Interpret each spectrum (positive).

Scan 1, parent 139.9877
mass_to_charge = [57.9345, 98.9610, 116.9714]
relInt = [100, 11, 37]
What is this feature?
Likely inorganic or metal-containing ion. Estimated probability 0.80. Eluted at 18.2 min.

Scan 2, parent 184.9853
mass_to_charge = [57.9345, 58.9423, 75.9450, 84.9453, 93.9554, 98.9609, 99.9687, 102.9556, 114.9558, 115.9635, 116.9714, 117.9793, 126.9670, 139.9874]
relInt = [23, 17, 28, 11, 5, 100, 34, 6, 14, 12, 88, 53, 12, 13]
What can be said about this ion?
Likely inorganic or metal-containing ion. Estimated probability 0.80. Eluted at 18.2 min.

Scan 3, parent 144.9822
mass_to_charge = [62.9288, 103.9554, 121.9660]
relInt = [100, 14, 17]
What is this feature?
Likely inorganic or metal-containing ion. Estimated probability 0.80. Eluted at 18.2 min.

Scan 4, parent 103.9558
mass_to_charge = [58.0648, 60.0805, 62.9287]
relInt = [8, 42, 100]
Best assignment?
Likely inorganic or metal-containing ion. This scan alone may not settle the call. Estimated probability 0.78. Eluted at 18.3 min.

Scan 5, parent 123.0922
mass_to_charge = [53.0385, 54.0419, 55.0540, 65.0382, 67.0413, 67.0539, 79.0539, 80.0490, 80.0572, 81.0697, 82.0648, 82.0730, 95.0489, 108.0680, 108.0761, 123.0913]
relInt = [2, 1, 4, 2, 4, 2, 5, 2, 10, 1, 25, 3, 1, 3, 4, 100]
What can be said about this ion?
No confident formula. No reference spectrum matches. Eluted at 18.3 min.

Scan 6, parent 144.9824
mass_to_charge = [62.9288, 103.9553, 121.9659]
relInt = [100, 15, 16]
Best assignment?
Likely inorganic or metal-containing ion. Estimated probability 0.80. Eluted at 18.3 min.

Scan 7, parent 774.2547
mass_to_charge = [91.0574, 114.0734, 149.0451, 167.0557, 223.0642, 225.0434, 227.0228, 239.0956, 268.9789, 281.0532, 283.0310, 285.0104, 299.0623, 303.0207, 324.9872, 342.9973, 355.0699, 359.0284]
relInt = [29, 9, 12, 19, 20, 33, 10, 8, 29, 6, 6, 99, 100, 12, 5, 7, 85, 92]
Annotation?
Likely siloxane background ion. Estimated probability 0.95. Eluted at 18.4 min.

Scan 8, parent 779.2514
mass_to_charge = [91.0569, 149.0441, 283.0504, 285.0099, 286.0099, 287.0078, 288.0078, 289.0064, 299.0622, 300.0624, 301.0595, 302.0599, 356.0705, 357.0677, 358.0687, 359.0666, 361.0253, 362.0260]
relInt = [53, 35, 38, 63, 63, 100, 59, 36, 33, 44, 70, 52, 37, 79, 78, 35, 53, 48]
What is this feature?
No confident formula. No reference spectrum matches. Eluted at 18.4 min.

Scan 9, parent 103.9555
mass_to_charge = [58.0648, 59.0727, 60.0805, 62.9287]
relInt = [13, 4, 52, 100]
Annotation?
Likely inorganic or metal-containing ion. This scan alone may not settle the call. Estimated probability 0.78. Eluted at 18.4 min.

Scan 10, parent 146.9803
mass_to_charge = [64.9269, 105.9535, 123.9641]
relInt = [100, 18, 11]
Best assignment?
Likely inorganic or metal-containing ion. Estimated probability 0.80. Eluted at 18.4 min.

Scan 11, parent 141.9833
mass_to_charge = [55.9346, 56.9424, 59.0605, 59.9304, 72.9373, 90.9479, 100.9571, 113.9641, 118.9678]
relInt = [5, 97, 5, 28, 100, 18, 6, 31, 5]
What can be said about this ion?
Likely inorganic or metal-containing ion. Estimated probability 0.80. Eluted at 18.5 min.

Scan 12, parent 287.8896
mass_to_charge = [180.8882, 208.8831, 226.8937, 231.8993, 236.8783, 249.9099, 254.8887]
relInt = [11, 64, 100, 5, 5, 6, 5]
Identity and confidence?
Likely inorganic or metal-containing ion. Estimated probability 0.80. Eluted at 18.5 min.

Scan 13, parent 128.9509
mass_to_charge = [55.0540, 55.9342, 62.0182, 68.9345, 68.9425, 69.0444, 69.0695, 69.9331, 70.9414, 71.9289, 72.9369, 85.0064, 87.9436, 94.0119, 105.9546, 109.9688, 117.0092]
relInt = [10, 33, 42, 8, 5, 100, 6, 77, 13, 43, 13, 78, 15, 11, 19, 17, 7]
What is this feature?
No confident formula. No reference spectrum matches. Eluted at 18.5 min.

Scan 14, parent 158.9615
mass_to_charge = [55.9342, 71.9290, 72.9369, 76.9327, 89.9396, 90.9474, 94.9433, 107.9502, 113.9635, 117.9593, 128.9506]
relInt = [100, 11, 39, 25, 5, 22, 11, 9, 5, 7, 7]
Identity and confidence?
Likely inorganic or metal-containing ion. Estimated probability 0.80. Eluted at 18.5 min.

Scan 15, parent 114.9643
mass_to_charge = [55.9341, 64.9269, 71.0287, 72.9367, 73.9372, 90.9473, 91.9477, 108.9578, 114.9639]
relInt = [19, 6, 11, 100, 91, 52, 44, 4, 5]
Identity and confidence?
Likely inorganic or metal-containing ion. Estimated probability 0.80. Eluted at 18.5 min.

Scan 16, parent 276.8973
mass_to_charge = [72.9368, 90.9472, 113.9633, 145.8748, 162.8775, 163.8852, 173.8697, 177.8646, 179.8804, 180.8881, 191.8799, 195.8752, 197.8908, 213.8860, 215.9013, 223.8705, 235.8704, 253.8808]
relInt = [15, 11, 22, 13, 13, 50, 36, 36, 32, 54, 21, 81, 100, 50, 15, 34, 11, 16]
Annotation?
Likely inorganic or metal-containing ion. Estimated probability 0.80. Eluted at 18.5 min.

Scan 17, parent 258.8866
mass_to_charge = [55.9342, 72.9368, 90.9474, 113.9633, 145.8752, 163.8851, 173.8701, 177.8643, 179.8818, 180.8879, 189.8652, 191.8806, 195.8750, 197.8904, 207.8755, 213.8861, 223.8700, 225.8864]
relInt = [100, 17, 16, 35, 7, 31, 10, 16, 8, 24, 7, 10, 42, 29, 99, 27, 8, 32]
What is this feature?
Reads as iron adduct ion (FeC5HNO6S+). Estimated probability 0.90. Eluted at 18.5 min.

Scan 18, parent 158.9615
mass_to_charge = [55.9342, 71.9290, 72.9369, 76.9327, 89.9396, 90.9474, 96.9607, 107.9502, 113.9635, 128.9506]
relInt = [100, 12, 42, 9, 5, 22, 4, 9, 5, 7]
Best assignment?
Likely inorganic or metal-containing ion. Estimated probability 0.80. Eluted at 18.6 min.

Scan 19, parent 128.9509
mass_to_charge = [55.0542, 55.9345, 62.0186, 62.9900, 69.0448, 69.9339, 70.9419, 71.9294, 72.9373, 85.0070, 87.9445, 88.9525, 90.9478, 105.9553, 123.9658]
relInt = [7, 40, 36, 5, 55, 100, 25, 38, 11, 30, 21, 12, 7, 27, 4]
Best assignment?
Likely inorganic or metal-containing ion. Estimated probability 0.80. Eluted at 18.6 min.

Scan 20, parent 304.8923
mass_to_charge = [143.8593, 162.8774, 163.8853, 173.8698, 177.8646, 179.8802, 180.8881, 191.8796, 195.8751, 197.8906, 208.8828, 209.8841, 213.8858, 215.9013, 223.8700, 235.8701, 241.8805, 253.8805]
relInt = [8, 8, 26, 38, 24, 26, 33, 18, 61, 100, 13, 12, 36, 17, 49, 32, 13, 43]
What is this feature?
Likely inorganic or metal-containing ion. Estimated probability 0.80. Eluted at 18.6 min.

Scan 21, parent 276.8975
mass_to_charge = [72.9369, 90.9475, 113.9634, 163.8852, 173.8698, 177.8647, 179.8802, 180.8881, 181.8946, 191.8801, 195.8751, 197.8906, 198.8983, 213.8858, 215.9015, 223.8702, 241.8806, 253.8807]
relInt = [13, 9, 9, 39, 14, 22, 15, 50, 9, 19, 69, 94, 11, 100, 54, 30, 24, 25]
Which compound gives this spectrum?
Likely inorganic or metal-containing ion. Estimated probability 0.80. Eluted at 18.6 min.

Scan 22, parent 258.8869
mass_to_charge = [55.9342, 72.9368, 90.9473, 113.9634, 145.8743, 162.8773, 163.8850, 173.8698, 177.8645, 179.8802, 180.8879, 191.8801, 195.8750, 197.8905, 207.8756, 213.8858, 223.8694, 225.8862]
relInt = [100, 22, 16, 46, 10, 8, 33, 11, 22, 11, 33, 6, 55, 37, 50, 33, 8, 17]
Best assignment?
Reads as iron adduct ion (FeC5HNO6S+). Estimated probability 0.90. Eluted at 18.6 min.

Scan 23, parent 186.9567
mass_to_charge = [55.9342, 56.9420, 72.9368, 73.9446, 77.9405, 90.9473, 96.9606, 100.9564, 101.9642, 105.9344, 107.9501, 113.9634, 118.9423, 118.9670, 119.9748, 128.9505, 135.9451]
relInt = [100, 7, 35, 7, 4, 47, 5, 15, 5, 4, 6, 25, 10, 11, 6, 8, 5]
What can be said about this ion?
Likely inorganic or metal-containing ion. Estimated probability 0.80. Eluted at 18.6 min.

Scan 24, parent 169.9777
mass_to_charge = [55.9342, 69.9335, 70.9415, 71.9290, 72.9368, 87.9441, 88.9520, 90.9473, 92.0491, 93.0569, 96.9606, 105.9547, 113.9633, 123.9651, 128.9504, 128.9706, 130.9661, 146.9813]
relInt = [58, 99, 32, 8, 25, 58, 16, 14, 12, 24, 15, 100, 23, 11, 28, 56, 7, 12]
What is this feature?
Likely inorganic or metal-containing ion. This scan alone may not settle the call. Estimated probability 0.78. Eluted at 18.6 min.

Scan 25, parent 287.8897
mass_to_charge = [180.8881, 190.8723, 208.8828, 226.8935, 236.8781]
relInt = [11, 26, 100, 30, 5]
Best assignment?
Likely inorganic or metal-containing ion. Estimated probability 0.80. Eluted at 18.6 min.

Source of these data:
Sample: run type: blank; method: Orbitrap ID-X, LC-MS/MS
Data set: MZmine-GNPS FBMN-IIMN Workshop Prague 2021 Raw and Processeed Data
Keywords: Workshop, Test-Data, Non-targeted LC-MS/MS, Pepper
